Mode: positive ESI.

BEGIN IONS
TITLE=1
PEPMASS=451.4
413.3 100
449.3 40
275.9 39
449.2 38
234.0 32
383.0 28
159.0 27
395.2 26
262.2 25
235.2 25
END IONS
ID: Tentative composition C29H48NaO2+. Another ion of the same compound would help confirm this. Eluted at 10.1 min.

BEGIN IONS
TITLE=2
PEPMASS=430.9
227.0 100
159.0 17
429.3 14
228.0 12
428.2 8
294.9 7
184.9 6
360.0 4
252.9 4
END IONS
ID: Likely inorganic or metal-containing ion. This scan alone may not settle the call. Eluted at 10.9 min.

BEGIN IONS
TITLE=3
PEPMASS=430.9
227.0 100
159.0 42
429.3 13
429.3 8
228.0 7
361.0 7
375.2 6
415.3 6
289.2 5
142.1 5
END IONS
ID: Likely inorganic or metal-containing ion. Eluted at 11.9 min.

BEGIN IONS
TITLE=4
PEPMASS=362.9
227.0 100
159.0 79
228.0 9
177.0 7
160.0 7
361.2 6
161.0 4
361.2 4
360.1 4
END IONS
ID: Likely inorganic or metal-containing ion. Eluted at 12.5 min.

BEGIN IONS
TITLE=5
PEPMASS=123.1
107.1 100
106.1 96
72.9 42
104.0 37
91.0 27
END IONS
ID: Ion C7H11N2+, likely [M+H]+ of C7H10N2; structure open. Eluted at 12.5 min.
Ranked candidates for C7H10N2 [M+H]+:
  (4-methylphenyl)hydrazine, Cc1ccc(NN)cc1: 0.27
  2,6-diaminotoluene, Cc1c(N)cccc1N: 0.07
  (3-methylphenyl)hydrazine, Cc1cccc(NN)c1: 0.04
  other: 0.62

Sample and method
Species: Cyanobacteria
Instrument: maXis
Preparation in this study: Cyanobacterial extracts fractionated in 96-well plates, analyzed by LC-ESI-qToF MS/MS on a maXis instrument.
Method: LC-ESI-qToF MS/MS, maXis
Dataset: Cyanobacteria
